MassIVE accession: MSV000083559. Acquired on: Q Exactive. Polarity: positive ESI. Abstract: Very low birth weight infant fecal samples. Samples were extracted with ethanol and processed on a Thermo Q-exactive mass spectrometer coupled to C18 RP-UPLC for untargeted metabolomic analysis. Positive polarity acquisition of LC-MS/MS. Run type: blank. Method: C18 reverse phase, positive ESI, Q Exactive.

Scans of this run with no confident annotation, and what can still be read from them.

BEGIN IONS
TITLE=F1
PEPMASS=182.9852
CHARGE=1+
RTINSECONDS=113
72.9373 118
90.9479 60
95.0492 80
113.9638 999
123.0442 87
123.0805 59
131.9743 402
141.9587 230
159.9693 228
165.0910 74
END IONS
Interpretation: Likely inorganic or metal-containing ion. Estimated probability 0.80.

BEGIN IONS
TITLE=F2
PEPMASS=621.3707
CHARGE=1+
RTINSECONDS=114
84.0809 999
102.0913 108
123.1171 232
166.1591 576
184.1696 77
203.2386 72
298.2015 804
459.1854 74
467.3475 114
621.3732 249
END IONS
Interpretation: Low-mass fragments fit 166.1591 C11H20N+, 123.1171 C9H15+, 84.0809 C5H10N+. Possible markers: 84.0809 (lysine or pipecolate immonium).

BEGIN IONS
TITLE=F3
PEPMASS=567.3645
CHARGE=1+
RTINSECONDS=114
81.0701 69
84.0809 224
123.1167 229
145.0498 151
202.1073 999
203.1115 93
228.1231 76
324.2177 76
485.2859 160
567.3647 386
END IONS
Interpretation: C30H51N2O8+; most likely C30H50N2O8 as [M+H]+. No structure assigned. Estimated probability 0.89.

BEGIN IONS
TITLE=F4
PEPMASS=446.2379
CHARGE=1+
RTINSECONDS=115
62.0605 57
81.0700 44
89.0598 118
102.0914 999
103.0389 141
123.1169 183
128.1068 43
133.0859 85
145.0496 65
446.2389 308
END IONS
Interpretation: Formula candidates: C21H36NO9+ 0.59. Low-mass fragments fit 123.1169 C9H15+, 103.0389 C4H7O3+, 89.0598 C4H9O2+, 62.0605 C2H8NO+.

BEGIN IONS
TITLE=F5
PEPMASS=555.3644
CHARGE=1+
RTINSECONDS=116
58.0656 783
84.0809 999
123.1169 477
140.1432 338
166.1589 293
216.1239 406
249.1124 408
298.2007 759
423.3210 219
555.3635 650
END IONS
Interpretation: C29H51N2O8+; most likely C29H50N2O8 as [M+H]+. No structure assigned. Estimated probability 0.89.

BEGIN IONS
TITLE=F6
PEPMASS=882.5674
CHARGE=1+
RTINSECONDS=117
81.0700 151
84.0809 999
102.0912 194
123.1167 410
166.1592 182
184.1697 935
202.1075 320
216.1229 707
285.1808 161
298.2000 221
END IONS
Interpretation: Low-mass fragments fit 166.1592 C11H20N+, 123.1167 C9H15+, 84.0809 C5H10N+, 81.0700 C6H9+. Possible markers: 84.0809 (lysine or pipecolate immonium).

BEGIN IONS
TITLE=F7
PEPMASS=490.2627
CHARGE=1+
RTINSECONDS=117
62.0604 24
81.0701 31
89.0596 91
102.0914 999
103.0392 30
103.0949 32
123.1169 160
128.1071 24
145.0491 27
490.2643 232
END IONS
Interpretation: Formula candidates: C27H40NO5S+ 0.27; C21H41NNaO10+ 0.11; C23H40NO10+ 0.08. Low-mass fragments fit 123.1169 C9H15+, 89.0596 C4H9O2+.

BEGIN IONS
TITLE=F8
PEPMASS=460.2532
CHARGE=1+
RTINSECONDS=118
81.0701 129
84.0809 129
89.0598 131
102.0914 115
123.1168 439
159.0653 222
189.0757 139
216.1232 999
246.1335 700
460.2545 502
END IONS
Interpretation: Best ion formula, uncertain: C22H38NO9+. Estimated probability 0.87.

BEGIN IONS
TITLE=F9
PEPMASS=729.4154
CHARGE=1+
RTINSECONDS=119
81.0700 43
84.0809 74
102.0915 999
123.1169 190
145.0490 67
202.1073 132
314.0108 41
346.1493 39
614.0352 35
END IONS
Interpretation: Low-mass fragments fit 123.1169 C9H15+, 84.0809 C5H10N+.

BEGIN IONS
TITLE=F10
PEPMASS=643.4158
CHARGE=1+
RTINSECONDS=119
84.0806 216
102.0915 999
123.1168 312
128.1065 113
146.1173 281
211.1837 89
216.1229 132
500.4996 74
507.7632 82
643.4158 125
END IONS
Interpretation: Low-mass fragments fit 123.1168 C9H15+, 84.0806 C5H10N+. Possible markers: 84.0806 (lysine or pipecolate immonium).

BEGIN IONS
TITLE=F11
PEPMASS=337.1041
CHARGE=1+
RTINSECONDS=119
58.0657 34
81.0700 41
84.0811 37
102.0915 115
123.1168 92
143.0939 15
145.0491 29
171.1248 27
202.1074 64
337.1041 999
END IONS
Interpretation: Formula candidates: C15H17N2O7+ 0.28. Low-mass fragments fit 123.1168 C9H15+, 84.0811 C5H10N+, 81.0700 C6H9+, 58.0657 C3H8N+. Possible markers: 84.0811 (lysine or pipecolate immonium).

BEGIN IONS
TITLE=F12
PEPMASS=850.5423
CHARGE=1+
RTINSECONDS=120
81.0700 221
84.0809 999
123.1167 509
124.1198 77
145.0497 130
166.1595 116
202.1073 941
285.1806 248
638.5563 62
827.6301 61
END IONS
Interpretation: Low-mass fragments fit 166.1595 C11H20N+, 123.1167 C9H15+, 84.0809 C5H10N+, 81.0700 C6H9+. Possible markers: 84.0809 (lysine or pipecolate immonium).

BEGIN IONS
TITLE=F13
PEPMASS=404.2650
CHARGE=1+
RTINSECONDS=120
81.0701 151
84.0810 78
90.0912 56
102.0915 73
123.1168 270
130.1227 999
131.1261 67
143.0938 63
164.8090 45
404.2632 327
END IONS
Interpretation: Best ion formula, uncertain: C20H38NO7+. Estimated probability 0.61.

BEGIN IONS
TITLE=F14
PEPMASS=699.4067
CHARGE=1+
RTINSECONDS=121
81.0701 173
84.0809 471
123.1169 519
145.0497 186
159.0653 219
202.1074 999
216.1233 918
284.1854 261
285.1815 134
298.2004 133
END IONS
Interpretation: Low-mass fragments fit 123.1169 C9H15+, 84.0809 C5H10N+, 81.0701 C6H9+. Possible markers: 84.0809 (lysine or pipecolate immonium).

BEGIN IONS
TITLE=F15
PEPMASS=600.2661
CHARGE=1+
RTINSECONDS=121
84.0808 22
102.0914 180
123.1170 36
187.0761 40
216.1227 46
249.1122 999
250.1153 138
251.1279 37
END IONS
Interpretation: [M+NH4]+ of C28H38O13; a weak lead is Lyoniresinol 9'-glucoside, COc1cc(C2c3c(cc(OC)c(O)c3OC)CC(CO)C2COC2OC(CO)C(O)C(O)C2O)cc(OC)c1O or something close to it. Likely class: Lignan glycosides. Estimated probability 0.55.
Possible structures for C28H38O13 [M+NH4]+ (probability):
Lyoniresinol 9'-glucoside, COc1cc(C2c3c(cc(OC)c(O)c3OC)CC(CO)C2COC2OC(CO)C(O)C(O)C2O)cc(OC)c1O (0.55)
Lyoniresinol 9-glucoside, COc1cc(C2c3c(cc(OC)c(O)c3OC)CC(COC3OC(CO)C(O)C(O)C3O)C2CO)cc(OC)c1O (0.06)
COc1cc(C2c3c(cc(OC)c(OC)c3O)CC(COC3OC(CO)C(O)C(O)C3O)C2CO)cc(O)c1OC (0.04)
something else (0.35)

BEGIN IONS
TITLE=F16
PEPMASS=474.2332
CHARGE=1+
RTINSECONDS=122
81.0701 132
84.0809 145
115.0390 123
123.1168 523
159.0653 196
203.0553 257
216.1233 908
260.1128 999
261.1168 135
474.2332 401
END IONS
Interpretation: Best ion formula, uncertain: C22H36NO10+. Estimated probability 0.70.

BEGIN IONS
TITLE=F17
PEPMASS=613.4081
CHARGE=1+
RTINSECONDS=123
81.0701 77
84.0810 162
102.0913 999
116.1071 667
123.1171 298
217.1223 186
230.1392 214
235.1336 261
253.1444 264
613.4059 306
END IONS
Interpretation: Low-mass fragments fit 123.1171 C9H15+, 84.0810 C5H10N+, 81.0701 C6H9+. Possible markers: 84.0810 (lysine or pipecolate immonium).

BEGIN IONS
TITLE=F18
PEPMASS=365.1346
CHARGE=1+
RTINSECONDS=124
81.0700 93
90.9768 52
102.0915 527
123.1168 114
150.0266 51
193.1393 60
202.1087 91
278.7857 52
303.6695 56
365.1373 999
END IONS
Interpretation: Best ion formula, uncertain: C20H22NaO5+. This ion alone may not settle the call.

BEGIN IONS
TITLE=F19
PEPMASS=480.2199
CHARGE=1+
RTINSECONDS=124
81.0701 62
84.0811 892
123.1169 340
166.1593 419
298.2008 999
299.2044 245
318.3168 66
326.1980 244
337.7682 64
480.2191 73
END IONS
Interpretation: Low-mass fragments fit 166.1593 C11H20N+, 123.1169 C9H15+, 84.0811 C5H10N+, 81.0701 C6H9+. Possible markers: 84.0811 (lysine or pipecolate immonium).

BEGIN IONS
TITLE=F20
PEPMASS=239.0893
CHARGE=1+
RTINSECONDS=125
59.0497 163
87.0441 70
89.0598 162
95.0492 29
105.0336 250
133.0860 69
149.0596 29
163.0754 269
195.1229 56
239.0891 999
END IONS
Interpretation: [M+Na]+ of C10H16O5; best candidate, uncertain: Lactone G (AA-DEG), O=C1CCCCC(=O)OCCOCCO1. This ion alone may not settle the call. Estimated probability 0.58.

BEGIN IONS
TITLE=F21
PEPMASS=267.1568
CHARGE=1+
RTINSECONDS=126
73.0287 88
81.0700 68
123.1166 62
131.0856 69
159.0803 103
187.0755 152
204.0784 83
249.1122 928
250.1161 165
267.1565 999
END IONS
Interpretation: Best ion formula, uncertain: C13H24NaO4+. A better scan would help confirm this.

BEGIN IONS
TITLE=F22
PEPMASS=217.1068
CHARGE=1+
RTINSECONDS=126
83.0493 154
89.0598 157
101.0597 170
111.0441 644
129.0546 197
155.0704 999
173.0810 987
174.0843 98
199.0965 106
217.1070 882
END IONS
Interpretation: [M+H]+ of C10H16O5; best candidate, uncertain: Lactone G (AA-DEG), O=C1CCCCC(=O)OCCOCCO1. Estimated probability 0.63.
Possible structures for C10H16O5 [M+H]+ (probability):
Lactone G (AA-DEG), O=C1CCCCC(=O)OCCOCCO1 (0.63)
something else (0.37)

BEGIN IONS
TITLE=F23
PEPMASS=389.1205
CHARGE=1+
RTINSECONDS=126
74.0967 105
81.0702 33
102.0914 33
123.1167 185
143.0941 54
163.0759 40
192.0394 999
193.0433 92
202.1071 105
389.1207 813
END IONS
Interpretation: Best ion formula, uncertain: C18H22NaO8+. Estimated probability 0.51.

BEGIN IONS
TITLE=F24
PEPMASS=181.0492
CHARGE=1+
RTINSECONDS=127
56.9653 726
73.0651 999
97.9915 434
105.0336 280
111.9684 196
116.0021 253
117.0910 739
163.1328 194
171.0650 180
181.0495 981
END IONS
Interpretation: Composition C9H9O4+; not identified further. May be an in-source fragment. Much of the strong signal is not assigned to this ion.

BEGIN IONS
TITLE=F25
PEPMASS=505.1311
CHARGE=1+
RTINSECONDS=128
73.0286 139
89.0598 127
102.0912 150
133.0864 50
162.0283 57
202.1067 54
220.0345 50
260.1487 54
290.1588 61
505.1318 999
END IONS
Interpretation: Low-mass fragments fit 89.0598 C4H9O2+, 73.0286 C3H5O2+. Possible markers: 89.0598 (polyethylene glycol unit).

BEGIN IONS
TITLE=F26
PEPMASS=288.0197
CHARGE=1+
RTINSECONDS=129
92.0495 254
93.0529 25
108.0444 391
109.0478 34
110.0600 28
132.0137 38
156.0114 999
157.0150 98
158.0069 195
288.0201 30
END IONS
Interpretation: [M+H]+ of C10H10ClN3O3S; best candidate, uncertain: Cc1onc(NS(=O)(=O)c2ccc(N)cc2)c1Cl. Estimated probability 0.67.
Possible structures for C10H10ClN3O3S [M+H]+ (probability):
Cc1onc(NS(=O)(=O)c2ccc(N)cc2)c1Cl (0.67)
something else (0.33)

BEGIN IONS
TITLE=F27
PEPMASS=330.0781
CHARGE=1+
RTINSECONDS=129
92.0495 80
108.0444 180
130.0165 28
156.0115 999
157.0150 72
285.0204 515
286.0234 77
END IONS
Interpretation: Formula candidates: C14H18Cl2N3O2+ 0.15; C17H16NO4S+ 0.10. Mass differences fit C2H7N to 285.0204. Low-mass fragments fit 92.0495 C6H6N+.

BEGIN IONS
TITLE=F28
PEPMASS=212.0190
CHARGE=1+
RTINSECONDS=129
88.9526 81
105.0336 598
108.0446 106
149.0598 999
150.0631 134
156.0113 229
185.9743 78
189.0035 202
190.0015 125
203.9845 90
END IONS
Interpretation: Unknown.

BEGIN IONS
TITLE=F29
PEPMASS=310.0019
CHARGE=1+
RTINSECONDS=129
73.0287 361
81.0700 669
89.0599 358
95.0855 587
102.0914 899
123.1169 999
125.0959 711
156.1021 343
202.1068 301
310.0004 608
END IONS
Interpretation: Composition C10H10ClN3NaO3S+; not identified further. This ion alone may not settle the call.

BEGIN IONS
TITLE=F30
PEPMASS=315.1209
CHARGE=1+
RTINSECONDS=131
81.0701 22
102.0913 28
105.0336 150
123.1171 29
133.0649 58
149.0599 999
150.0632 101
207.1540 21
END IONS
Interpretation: [M+H]+ of C18H18O5, probably Diethylene glycol dibenzoate, O=C(OCCOCCOC(=O)c1ccccc1)c1ccccc1. Estimated probability 0.84.
Possible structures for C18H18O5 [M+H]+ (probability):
Diethylene glycol dibenzoate, O=C(OCCOCCOC(=O)c1ccccc1)c1ccccc1 (0.84)
something else (0.16)

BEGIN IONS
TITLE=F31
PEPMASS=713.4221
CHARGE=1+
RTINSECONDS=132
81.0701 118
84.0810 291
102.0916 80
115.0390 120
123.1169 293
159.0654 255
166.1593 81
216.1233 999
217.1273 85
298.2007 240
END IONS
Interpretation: Best ion formula, uncertain: C36H61N2O12+. Estimated probability 0.67.

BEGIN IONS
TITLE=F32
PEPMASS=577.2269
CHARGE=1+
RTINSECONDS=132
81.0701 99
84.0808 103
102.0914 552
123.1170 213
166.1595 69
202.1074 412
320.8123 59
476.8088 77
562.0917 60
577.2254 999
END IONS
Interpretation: Low-mass fragments fit 166.1595 C11H20N+, 123.1170 C9H15+, 84.0808 C5H10N+, 81.0701 C6H9+. Possible markers: 84.0808 (lysine or pipecolate immonium).

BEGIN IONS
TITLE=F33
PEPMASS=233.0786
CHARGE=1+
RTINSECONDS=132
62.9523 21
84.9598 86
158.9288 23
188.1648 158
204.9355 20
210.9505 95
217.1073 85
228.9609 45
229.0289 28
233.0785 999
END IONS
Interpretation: Composition C11H14NaO4+; not identified further. This ion alone may not settle the call.

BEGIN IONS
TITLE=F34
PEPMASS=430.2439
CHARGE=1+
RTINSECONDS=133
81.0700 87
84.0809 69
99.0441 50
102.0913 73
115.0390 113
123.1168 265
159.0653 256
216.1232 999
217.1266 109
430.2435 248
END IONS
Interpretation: [M+H]+ of C21H35NO8, probably COC(=O)CCC(=O)OCCN1C(C)(C)CC(OC(=O)CCC(=O)OC)CC1(C)C. Likely class: Carboxylic acids and derivatives. Estimated probability 0.78.
Possible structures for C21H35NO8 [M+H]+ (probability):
COC(=O)CCC(=O)OCCN1C(C)(C)CC(OC(=O)CCC(=O)OC)CC1(C)C (0.78)
something else (0.22)
